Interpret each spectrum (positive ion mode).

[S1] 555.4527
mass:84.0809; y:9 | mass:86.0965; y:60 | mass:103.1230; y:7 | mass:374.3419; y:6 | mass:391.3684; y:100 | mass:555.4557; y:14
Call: By mass alone: 103.1230 C5H15N2+, 86.0965 C5H12N+, 84.0809 C5H10N+. Tentative formulas, best first: C35H59N2O3+, score 0.33. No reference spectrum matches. It comes off at 5.8 min.

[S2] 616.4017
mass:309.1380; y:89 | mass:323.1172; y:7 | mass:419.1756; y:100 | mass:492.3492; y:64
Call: Tentative formulas, best first: C36H58NO5S+, score 0.16. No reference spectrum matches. It comes off at 7.6 min.

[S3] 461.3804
mass:81.0700; y:89; assignment:C6H9+ | mass:83.0856; y:24; assignment:C6H11+ | mass:93.0700; y:20; assignment:C7H9+ | mass:95.0855; y:100; assignment:C7H11+ | mass:105.0367; y:12 | mass:107.0856; y:32; assignment:C8H11+ | mass:109.1012; y:73; assignment:C8H13+ | mass:111.1170; y:12; assignment:C8H15+ | mass:119.0858; y:26; assignment:C9H11+ | mass:121.1012; y:30; assignment:C9H13+ | mass:123.1167; y:47; assignment:C9H15+ | mass:135.1167; y:41; assignment:C10H15+ | mass:137.1323; y:32; assignment:C10H17+ | mass:149.1324; y:32; assignment:C11H17+ | mass:163.1480; y:35; assignment:C12H19+ | mass:177.1642; y:23; assignment:C13H21+ | mass:229.1618; y:14 | mass:243.1779; y:14 | mass:311.2406; y:12 | mass:325.2563; y:13 | mass:393.3183; y:13 | mass:461.3817; y:79; assignment:precursor
Call: Ion formula probably C26H53O6+. It comes off at 7.7 min.
Possible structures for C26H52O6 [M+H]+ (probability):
- [1,2,2,3,3-pentakis(hydroxymethyl)cycloicosyl]methanol, OCC1(CO)CCCCCCCCCCCCCCCCCC(CO)(CO)C1(CO)CO, p=0.10
- other, p=0.90

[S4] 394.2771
mass:79.0545; y:13; assignment:C6H7+ | mass:81.0700; y:100; assignment:C6H9+ | mass:83.0856; y:13; assignment:C6H11+ | mass:93.0699; y:33; assignment:C7H9+ | mass:95.0855; y:86; assignment:C7H11+ | mass:97.1011; y:12; assignment:C7H13+ | mass:105.0699; y:11; assignment:C8H9+ | mass:107.0856; y:46; assignment:C8H11+ | mass:109.1012; y:73; assignment:C8H13+ | mass:119.0857; y:13; assignment:C9H11+ | mass:121.1012; y:63; assignment:C9H13+ | mass:122.0270; y:94; assignment:C3H8NO2S+ | mass:123.1168; y:48; assignment:C9H15+ | mass:135.1168; y:43; assignment:C10H15+ | mass:137.1326; y:15; assignment:C10H17+ | mass:147.1169; y:13; assignment:C11H15+ | mass:149.1325; y:55; assignment:C11H17+ | mass:161.1325; y:13; assignment:C12H17+ | mass:163.1482; y:21; assignment:C12H19+ | mass:177.1640; y:11; assignment:C13H21+ | mass:191.1798; y:12; assignment:C14H23+ | mass:217.1953; y:12; assignment:C16H25+
Call: [M+H]+ of C23H39NO2S; best candidate, uncertain: S-geranylgeranyl-cysteine, CC(C)=CCCC(C)=CCCC(C)=CCCC(C)=CCSCC(N)C(=O)O. It comes off at 5.1 min.
Possible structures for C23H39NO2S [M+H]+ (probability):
- S-geranylgeranyl-cysteine, CC(C)=CCCC(C)=CCCC(C)=CCCC(C)=CCSCC(N)C(=O)O, p=0.59
- CC(C)=CCCC(C)=CCC(C=C(C)CCC=C(C)C)SCC(N)C(=O)O, p=0.06
- CC(C)=CCCC(C)=CCCC(C)=CCCC(C)=CCNC(CS)C(=O)O, p=0.05
- CC(C)=CCCC(C)=CCCC(C)=CCCC(C)=CCOC(=O)C(N)CS, p=0.03
- other, p=0.27

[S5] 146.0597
mass:81.0144; y:2 | mass:86.0601; y:2 | mass:87.0665; y:1 | mass:91.0542; y:2; assignment:C7H7+ loss of C2HNO | mass:100.0756; y:2 | mass:100.1119; y:2 | mass:118.0651; y:12; assignment:C8H8N+ loss of CO | mass:118.9674; y:2 | mass:121.9660; y:2 | mass:122.9694; y:2 | mass:128.0493; y:17; assignment:C9H6N+ loss of H2O | mass:128.0704; y:1 | mass:146.0599; y:100; assignment:precursor
Call: Ion formula probably C9H8NO+. This spectrum alone may not be enough to confirm it. It comes off at 4.2 min.

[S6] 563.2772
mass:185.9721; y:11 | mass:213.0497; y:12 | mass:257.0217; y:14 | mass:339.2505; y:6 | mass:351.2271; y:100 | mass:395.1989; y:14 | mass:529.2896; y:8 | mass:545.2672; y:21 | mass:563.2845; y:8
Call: Precursor loses H2O to 545.2672. Tentative formulas, best first: C29H43N2O7S+, score 0.68; C27H44N2NaO7S+, score 0.14. Top candidate: [M+H]+ of C29H42N2O7S. Assuming C29H43N2O7S+: fragments: 545.2672 C29H41N2O6S+, 529.2896 C29H41N2O7+, 351.2271 C19H31N2O4+, 257.0217 C9H9N2O5S+, 213.0497 C8H9N2O5+. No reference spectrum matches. It comes off at 6.7 min.

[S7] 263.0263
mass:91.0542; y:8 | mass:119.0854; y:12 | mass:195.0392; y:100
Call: No formula scored well. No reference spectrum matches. It comes off at 2.9 min.

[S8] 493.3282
mass:329.2446; y:100; assignment:C20H34NaO2+ | mass:493.3287; y:22; assignment:precursor
Call: Likely formula C30H46O4 ([M+Na]+, ion C30H46NaO4+). Another ion of the same compound would help confirm this. It comes off at 7.0 min.

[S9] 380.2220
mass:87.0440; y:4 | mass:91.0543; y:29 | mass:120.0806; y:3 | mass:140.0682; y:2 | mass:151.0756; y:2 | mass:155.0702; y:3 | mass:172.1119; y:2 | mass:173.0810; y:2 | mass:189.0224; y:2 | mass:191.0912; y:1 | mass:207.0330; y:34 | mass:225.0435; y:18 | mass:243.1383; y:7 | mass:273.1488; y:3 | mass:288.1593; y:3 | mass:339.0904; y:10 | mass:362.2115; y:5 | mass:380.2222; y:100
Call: Composition C24H30NO3+; not identified further. It comes off at 2.9 min.

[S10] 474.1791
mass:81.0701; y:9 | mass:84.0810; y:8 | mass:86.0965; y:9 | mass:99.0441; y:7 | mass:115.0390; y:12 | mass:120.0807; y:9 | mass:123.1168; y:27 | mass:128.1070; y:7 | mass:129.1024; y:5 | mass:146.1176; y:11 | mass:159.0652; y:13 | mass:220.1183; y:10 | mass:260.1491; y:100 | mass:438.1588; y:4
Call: By mass alone: 146.1176 C7H16NO2+, 129.1024 C6H13N2O+, 128.1070 C7H14NO+, 123.1168 C9H15+, 120.0807 C8H10N+, 115.0390 C5H7O3+, 99.0441 C5H7O2+, 86.0965 C5H12N+, 84.0810 C5H10N+, 81.0701 C6H9+. No formula scored well. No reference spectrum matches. It comes off at 2.6 min.

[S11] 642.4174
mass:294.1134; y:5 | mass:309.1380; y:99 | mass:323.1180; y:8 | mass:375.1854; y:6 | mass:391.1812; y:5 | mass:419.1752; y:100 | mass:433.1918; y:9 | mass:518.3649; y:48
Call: Tentative formulas, best first: C38H60NO5S+, score 0.56. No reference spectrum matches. It comes off at 7.6 min.

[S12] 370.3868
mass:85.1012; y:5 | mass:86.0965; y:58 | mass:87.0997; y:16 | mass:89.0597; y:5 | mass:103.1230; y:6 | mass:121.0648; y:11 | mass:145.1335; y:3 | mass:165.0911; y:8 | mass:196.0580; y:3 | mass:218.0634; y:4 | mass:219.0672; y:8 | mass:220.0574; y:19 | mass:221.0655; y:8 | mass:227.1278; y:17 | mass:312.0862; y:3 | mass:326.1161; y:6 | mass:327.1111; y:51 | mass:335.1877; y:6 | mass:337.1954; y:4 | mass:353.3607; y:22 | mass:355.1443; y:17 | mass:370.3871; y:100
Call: Composition C23H49N2O+; not identified further. The selected precursor is its M+1 isotope peak. It comes off at 5.6 min.

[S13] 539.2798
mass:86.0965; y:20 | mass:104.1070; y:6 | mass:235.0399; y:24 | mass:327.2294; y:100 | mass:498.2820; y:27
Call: By mass alone: 104.1070 C5H14NO+, 86.0965 C5H12N+. No formula scored well. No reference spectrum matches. It comes off at 6.4 min.

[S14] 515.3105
mass:211.0705; y:6; assignment:C9H11N2O4+ | mass:349.2118; y:5; assignment:C19H29N2O4+ | mass:351.2270; y:100; assignment:C19H31N2O4+ | mass:515.3091; y:28; assignment:precursor
Call: Ion formula probably C29H43N2O6+. It comes off at 6.7 min.

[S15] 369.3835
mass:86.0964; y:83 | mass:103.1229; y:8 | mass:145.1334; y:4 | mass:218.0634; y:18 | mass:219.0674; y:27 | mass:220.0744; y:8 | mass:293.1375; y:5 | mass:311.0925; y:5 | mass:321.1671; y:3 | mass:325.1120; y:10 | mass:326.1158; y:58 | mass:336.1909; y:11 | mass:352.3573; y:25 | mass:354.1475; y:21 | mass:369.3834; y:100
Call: Likely formula C23H48N2O ([M+H]+, ion C23H49N2O+). It comes off at 5.6 min.

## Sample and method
Organism: Homo sapiens
Acquired on: Q Exactive
Extract: methanol-water (1:1)
Clinical group: no disease reported
Method: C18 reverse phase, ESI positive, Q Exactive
Material: tooth powder
Project: phase2 1000 teeth
